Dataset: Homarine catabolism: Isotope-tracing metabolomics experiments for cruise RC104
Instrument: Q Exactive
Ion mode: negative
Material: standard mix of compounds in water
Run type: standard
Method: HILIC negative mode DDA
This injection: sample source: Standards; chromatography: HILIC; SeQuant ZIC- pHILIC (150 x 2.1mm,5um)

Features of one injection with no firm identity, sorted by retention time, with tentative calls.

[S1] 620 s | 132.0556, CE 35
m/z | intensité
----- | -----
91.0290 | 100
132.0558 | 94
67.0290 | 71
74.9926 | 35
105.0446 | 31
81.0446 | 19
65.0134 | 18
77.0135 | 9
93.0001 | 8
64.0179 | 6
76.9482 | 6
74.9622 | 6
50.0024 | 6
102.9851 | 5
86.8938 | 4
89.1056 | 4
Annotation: Precursor loses HCN to 105.0446. Formula: undetermined. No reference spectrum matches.

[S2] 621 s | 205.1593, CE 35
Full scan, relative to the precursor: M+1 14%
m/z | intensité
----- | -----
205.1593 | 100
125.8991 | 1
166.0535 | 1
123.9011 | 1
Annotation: Tentative composition C14H21O-.

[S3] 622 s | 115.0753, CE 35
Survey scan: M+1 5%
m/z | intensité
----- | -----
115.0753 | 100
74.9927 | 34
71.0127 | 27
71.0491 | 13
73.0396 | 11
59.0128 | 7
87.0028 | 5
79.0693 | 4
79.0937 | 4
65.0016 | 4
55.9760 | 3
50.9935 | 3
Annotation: Precursor loses C4H8 to 59.0128. Small ions: 73.0396 C2H5N2O-, 71.0127 C3H3O2-, 59.0128 C2H3O2-. Formula: undetermined. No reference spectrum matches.

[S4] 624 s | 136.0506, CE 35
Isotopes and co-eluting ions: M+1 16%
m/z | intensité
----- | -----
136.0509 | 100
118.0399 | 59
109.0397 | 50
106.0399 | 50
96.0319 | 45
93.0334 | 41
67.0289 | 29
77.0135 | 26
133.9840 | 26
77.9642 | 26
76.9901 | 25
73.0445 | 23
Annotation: Tentative composition C6H6N3O-. This scan alone may not settle the call. (p = 0.89).
Peak assignments: m/z 67.0289 C3H3N2- loss of C3H3NO | m/z 77.0135 C4HN2- loss of C2H5NO | m/z 106.0399 C5H4N3- loss of CH2O | m/z 109.0397 C5H5N2O- loss of HCN | m/z 118.0399 C6H4N3- loss of H2O | m/z 136.0509 C6H6N3O- (precursor)

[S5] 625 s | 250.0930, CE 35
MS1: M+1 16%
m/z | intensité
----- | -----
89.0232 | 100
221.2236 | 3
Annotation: [M-H]- of C9H17NO7; a weak lead is Muramic acid, CC(OC1C(N)C(O)OC(CO)C1O)C(=O)O or something close to it. (p = 0.53).
Peak assignments: m/z 89.0232 C3H5O3- loss of C6H11NO4
Ranked candidates for C9H17NO7 [M-H]-: CC(OC(C(N)C=O)C(O)C(O)CO)C(=O)O (0.30) | Muramic acid, CC(OC1C(N)C(O)OC(CO)C1O)C(=O)O (0.27) | O=CNC1C(CCO)OC(O)(CO)C(O)C1O (0.04) | none of these (0.39)

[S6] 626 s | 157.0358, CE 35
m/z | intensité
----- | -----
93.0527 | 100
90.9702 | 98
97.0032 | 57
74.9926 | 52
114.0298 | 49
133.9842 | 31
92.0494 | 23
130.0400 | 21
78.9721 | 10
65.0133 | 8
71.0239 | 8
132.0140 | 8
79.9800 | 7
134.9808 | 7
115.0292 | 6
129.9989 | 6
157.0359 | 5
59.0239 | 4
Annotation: Tentative composition C4H5N4O3-.

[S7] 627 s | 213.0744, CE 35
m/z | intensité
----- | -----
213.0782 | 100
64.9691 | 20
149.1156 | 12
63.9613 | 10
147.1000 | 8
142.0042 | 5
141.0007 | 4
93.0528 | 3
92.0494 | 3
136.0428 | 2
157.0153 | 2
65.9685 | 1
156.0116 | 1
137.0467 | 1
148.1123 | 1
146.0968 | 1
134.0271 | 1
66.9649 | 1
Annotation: Formula: undetermined. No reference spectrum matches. The spectrum may be mixed.

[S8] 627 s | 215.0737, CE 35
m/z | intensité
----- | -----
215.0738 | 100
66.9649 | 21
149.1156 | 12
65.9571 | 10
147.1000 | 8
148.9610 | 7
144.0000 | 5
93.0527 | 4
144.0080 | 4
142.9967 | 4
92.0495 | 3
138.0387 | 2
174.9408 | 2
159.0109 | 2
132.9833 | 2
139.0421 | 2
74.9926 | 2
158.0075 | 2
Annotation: Precursor loses C4H8 to 159.0109. Formula: undetermined. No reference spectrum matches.

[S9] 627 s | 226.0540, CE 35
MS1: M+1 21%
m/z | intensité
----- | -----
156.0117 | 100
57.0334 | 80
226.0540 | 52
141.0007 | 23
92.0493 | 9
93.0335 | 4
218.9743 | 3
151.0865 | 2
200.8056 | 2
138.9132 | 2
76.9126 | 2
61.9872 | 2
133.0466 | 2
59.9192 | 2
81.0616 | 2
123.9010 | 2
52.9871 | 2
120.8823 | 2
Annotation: Tentatively N-(3-oxobutyl)benzenesulfonamide, CC(=O)CCNS(=O)(=O)c1ccccc1 (C10H13NO3S, [M-H]-). (p = 0.53).
Peak assignments: m/z 57.0334 C3H5O- loss of C7H7NO2S | m/z 92.0493 C6H6N- loss of C4H6O3S | m/z 141.0007 C6H5O2S- loss of C4H7NO | m/z 156.0117 C6H6NO2S- loss of C4H6O | m/z 226.0540 C10H12NO3S- (precursor)
Ranked candidates for C10H13NO3S [M-H]-: N-(3-oxobutyl)benzenesulfonamide, CC(=O)CCNS(=O)(=O)c1ccccc1 (0.53) | CC(C=O)CNS(=O)(=O)c1ccccc1 (in silico) (0.03) | none of these (0.44)

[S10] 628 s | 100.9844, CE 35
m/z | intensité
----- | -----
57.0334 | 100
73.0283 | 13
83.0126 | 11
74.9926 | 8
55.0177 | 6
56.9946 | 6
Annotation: Formula: undetermined. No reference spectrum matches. The spectrum may be mixed.

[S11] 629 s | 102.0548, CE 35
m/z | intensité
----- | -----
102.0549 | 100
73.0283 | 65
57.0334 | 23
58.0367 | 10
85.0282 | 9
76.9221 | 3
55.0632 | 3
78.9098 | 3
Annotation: Ion C4H8NO2-, likely [M-H]- of C4H9NO2; structure open. (p = 0.85).
Peak assignments: m/z 57.0334 C3H5O- loss of CH3NO | m/z 73.0283 C3H5O2- loss of CH3N | m/z 85.0282 C4H5O2- loss of NH3 | m/z 102.0549 C4H8NO2- (precursor)
Ranked candidates for C4H9NO2 [M-H]-: 3-aminoisobutanoic acid, CC(CN)C(=O)O (0.14) | none of these (0.86)

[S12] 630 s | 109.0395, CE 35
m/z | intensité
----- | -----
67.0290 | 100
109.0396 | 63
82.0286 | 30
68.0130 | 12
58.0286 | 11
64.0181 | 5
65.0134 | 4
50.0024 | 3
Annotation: Precursor loses HCN to 82.0286, C2H2O to 67.0290. Small ions: 68.0130 C3H2NO-, 67.0290 C3H3N2-. Formula: undetermined. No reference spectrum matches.

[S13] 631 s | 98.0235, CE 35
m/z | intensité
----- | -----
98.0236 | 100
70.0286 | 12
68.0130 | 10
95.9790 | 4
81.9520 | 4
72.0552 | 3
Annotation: Precursor loses CO to 70.0286, CH2O to 68.0130. Small ions: 70.0286 C3H4NO-, 68.0130 C3H2NO-. Formula: undetermined. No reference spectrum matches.

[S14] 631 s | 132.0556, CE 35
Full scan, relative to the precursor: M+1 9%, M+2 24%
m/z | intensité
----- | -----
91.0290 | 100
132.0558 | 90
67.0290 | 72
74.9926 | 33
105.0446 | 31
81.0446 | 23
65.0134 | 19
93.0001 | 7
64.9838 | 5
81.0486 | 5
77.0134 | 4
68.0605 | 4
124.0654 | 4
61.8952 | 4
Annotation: Precursor loses HCN to 105.0446. Formula: undetermined. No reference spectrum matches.

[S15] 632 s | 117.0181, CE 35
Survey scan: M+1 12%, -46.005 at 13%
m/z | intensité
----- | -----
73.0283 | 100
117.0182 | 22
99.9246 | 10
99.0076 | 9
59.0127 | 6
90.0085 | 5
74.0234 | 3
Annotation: The ion is C4H5O4-. This scan alone may not settle the call. (p = 0.95).
Peak assignments: m/z 59.0127 C2H3O2- loss of C2H2O2 | m/z 73.0283 C3H5O2- loss of CO2 | m/z 99.0076 C4H3O3- loss of H2O | m/z 117.0182 C4H5O4- (precursor)

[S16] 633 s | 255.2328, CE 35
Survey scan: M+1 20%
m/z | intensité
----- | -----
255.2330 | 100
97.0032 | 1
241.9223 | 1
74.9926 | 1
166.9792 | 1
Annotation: Tentative composition C16H31O2-.

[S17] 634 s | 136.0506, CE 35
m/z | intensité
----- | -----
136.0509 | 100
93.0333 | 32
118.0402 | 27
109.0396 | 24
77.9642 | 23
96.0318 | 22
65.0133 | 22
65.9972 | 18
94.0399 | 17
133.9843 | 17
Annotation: The ion is C6H6N3O-. (p = 0.90).
Peak assignments: m/z 65.0133 C3HN2- loss of C3H5NO | m/z 65.9972 C3NO- loss of C3H6N2 | m/z 94.0399 C4H4N3- loss of C2H2O | m/z 109.0396 C5H5N2O- loss of HCN | m/z 118.0402 C6H4N3- loss of H2O | m/z 136.0509 C6H6N3O- (precursor)

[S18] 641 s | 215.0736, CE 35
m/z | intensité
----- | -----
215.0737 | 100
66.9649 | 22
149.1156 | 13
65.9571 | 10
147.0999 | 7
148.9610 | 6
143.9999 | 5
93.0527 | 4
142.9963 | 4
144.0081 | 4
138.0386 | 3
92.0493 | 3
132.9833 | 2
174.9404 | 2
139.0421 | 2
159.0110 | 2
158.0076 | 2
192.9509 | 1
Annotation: Formula: undetermined. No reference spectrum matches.

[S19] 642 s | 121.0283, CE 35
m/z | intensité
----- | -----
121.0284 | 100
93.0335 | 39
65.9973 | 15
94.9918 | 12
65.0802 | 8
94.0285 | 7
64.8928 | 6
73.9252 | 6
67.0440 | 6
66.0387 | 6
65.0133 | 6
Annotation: Tentative composition C7H5O2-. This scan alone may not settle the call. The spectrum may be mixed.

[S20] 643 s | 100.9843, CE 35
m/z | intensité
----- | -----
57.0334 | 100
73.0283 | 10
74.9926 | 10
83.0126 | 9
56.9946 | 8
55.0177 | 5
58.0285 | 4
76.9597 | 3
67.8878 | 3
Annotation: Formula: undetermined. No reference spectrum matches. The spectrum may be mixed.

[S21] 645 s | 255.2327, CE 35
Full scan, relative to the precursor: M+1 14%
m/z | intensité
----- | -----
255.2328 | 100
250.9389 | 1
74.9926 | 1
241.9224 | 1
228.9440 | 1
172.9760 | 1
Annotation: The ion is C16H31O2-.

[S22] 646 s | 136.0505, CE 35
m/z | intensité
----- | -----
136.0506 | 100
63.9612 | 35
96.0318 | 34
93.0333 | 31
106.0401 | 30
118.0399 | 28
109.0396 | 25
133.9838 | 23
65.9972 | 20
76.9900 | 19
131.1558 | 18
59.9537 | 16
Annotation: Tentative composition C6H6N3O-. This scan alone may not settle the call.

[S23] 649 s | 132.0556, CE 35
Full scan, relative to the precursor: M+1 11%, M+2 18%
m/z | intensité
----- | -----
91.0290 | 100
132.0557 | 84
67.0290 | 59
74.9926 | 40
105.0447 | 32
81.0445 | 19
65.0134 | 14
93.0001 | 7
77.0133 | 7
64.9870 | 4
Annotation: Ion C7H6N3-, likely [M-H]- of C7H7N3; structure open. This scan alone may not settle the call. (p = 0.91).
Peak assignments: m/z 65.0134 C3HN2- loss of C4H5N | m/z 67.0290 C3H3N2- loss of C4H3N | m/z 77.0133 C4HN2- loss of C3H5N | m/z 91.0290 C5H3N2- loss of C2H3N | m/z 105.0447 C6H5N2- loss of HCN | m/z 132.0557 C7H6N3- (precursor)
Ranked candidates for C7H7N3 [M-H]-: imidazo[1,2-a]pyridin-5-amine, Nc1cccc2nccn12 (0.08) | 1-(1H-pyrrol-2-yl)imidazole, c1c[nH]c(-n2ccnc2)c1 (0.08) | 1-(1H-pyrrol-3-yl)imidazole, c1cn(-c2cc[nH]c2)cn1 (0.03) | none of these (0.81)

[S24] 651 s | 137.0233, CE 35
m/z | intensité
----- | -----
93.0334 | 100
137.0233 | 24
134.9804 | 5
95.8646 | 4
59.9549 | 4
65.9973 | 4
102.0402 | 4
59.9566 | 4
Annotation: Tentative composition C7H5O3-. (p = 0.62) The spectrum may be mixed.
Peak assignments: m/z 93.0334 C6H5O- loss of CO2 | m/z 137.0233 C7H5O3- (precursor)
Ranked candidates for C7H6O3 [M-H]-: Salicylic acid, O=C(O)c1ccccc1O (0.47) | none of these (0.53)

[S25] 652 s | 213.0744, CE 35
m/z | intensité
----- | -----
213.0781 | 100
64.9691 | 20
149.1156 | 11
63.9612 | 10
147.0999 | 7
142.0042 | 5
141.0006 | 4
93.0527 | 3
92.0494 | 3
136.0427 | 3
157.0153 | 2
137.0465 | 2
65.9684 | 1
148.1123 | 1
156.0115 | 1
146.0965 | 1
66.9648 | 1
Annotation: Formula: undetermined. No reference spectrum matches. The spectrum may be mixed.
